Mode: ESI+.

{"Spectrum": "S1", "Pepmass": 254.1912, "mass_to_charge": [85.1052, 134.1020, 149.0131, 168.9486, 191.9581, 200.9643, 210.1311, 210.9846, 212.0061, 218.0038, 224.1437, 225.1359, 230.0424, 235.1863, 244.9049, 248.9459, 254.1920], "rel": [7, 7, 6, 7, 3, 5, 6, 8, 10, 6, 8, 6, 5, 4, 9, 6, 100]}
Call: Ion formula probably C18H24N+. A better scan would help confirm this. RT 3.8 min.

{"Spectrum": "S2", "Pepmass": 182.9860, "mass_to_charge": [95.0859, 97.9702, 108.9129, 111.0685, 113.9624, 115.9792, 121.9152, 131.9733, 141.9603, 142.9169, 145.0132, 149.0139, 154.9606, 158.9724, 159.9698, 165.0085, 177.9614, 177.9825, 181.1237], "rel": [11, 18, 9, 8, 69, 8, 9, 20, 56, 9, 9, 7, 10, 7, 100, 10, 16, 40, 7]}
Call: Reads as inorganic or metal-containing ion. Estimated probability 0.80. RT 3.8 min.

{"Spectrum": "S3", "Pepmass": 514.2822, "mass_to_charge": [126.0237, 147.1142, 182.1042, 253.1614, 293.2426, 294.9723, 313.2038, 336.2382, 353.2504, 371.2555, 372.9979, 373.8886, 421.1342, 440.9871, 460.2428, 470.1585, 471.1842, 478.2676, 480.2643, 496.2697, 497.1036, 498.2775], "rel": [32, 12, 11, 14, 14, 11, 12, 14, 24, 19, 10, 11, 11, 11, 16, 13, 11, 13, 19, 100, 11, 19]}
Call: Ion formula probably C29H40NO7+. Some main peaks are unassigned, so the spectrum may be mixed. RT 3.8 min.

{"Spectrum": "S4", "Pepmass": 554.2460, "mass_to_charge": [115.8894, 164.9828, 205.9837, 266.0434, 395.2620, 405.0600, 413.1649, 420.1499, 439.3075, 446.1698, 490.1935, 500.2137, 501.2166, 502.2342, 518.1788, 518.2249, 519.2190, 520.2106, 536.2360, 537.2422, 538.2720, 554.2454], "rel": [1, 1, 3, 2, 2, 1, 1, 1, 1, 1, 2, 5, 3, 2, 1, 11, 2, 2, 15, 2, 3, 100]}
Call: Losses from the precursor: H2O to 536.2360, 2 H2O to 518.2249, 3 H2O to 500.2137. Formula: undetermined. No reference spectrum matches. RT 4.2 min.

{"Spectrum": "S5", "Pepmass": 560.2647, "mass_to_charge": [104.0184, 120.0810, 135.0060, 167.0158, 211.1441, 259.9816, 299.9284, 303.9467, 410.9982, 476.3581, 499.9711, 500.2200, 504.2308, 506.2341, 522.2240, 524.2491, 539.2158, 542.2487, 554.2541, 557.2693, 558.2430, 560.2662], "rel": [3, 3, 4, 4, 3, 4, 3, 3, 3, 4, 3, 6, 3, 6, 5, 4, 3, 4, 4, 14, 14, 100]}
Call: Losses from the precursor: 3 H2O to 506.2341. Small ions: 120.0810 C8H10N+. Commonly read as 120.0810 (phenylalanine immonium), though other structures fit. Formula: undetermined. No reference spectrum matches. RT 4.2 min.

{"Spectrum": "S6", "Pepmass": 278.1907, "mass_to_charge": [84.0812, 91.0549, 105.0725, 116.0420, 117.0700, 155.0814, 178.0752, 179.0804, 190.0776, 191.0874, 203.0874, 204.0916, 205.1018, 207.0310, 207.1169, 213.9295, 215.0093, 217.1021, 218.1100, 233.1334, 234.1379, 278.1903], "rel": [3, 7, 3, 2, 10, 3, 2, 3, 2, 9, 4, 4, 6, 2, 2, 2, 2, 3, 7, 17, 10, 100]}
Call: Ion formula C20H24N+; adduct and structure open. A better scan would help confirm this. Estimated probability 0.98. RT 4.3 min.
Peaks: m/z 278.1903 C20H24N+ (precursor) | m/z 233.1334 C18H17+ (C2H7N lost) | m/z 218.1100 C17H14+• | m/z 207.1169 C16H15+ (C4H9N lost) | m/z 205.1018 C16H13+ (C4H11N lost) | m/z 190.0776 C15H10+• | m/z 117.0700 C9H9+ | m/z 91.0549 C7H7+ | m/z 84.0812 C5H10N+

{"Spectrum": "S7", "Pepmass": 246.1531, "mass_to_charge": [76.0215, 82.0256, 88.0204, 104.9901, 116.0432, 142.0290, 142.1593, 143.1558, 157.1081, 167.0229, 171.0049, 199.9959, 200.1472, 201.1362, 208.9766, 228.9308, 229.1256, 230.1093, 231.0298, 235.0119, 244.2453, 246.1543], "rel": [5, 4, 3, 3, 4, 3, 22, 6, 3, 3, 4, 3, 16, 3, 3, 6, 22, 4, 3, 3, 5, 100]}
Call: Ion C12H24NO2S+, likely [M+H]+ of C12H23NO2S; structure open. Estimated probability 0.80. RT 4.4 min.
Chance of each structure: Menthone-8-thioacetate, (1S,4S)-, CC(=O)SC(C)(C)C1CCC(C)CC1=O as [M+NH4]+, p=9% | CC(CC1NC(C(=O)O)CS1)CC(C)(C)C as [M+H]+, p=5% | something else, p=86%
Peaks: m/z 246.1543 C12H24NO2S+ (precursor) | m/z 229.1256 C12H21O2S+ (NH3 lost) | m/z 200.1472 C11H22NS+ (CH2O2 lost) | m/z 142.1593 C9H20N+ | m/z 76.0215 C2H6NS+

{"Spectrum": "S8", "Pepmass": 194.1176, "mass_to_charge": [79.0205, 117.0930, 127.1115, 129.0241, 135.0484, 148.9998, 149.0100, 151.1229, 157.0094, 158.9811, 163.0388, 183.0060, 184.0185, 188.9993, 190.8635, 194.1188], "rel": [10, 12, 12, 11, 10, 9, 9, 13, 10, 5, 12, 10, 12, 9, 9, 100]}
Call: Ion formula probably C11H16NO2+. A better scan would help confirm this. RT 4.5 min.

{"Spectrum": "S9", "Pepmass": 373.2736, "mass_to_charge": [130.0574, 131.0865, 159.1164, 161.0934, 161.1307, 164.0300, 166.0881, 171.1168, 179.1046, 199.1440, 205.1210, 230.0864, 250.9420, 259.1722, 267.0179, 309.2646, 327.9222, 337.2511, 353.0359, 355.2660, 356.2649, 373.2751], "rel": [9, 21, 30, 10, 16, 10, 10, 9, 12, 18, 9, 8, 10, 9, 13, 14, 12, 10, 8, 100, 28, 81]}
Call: Ion formula probably C24H37O3+. RT 4.7 min.

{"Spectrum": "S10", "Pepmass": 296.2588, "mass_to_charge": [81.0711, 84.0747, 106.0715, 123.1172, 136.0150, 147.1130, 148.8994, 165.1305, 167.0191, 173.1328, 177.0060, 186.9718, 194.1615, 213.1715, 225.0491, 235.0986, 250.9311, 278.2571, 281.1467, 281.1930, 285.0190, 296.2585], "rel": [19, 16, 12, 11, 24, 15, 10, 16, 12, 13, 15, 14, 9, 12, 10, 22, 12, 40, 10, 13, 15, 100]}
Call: Ion formula probably C18H34NO2+. Some main peaks are unassigned, so the spectrum may be mixed. RT 4.7 min.

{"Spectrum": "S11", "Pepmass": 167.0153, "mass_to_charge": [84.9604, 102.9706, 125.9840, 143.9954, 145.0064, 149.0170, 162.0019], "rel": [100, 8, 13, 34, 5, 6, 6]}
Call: Likely manganese adduct ion: MnC6H10NO+. Estimated probability 0.63. RT 4.7 min.

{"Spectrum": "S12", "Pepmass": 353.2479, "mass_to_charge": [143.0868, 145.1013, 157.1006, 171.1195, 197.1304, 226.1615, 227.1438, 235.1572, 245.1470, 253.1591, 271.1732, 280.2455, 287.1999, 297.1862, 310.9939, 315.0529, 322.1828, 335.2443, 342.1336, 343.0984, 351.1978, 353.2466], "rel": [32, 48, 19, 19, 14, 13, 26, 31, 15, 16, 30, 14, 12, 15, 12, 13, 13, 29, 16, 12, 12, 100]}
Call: Losses from the precursor: C4H8 to 297.1862. Small ions: 145.1013 C11H13+, 143.0868 C11H11+. Formula: undetermined. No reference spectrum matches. RT 4.8 min.

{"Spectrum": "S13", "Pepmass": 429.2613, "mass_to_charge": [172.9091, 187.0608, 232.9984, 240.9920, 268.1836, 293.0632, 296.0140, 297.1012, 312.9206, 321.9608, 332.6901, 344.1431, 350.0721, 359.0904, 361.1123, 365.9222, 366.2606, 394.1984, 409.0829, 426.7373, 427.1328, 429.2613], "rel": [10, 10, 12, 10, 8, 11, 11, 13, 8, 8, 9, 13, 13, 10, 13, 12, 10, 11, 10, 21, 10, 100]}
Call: Ion formula probably C24H38NaO5+. Another ion of the same compound would help confirm this. Some main peaks are unassigned, so the spectrum may be mixed. RT 4.8 min.

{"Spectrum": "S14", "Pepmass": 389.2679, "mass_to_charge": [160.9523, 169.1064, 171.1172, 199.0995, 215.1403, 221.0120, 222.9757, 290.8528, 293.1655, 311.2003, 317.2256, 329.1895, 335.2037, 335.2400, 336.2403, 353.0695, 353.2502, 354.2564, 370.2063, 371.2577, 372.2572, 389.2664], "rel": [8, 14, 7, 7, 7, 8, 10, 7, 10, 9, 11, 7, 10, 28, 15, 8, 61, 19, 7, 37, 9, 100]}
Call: Losses from the precursor: H2O to 371.2577. Small ions: 171.1172 C13H15+. Formula: undetermined. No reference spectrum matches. RT 4.8 min.

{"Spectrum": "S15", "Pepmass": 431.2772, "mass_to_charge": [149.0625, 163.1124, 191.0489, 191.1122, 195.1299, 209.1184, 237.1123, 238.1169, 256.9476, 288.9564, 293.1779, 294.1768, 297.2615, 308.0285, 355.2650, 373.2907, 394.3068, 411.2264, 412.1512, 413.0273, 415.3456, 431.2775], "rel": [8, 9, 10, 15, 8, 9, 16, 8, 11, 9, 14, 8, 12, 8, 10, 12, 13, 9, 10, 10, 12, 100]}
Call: Ion formula C24H40NaO5+; adduct and structure open. A better scan would help confirm this. RT 4.9 min.

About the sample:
Organism or sample type: Mus musculus
Instrument: maXis
Preparation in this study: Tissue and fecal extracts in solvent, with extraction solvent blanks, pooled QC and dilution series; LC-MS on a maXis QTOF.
Material: small intestine
Project: CalTech murine model autism study
Keywords: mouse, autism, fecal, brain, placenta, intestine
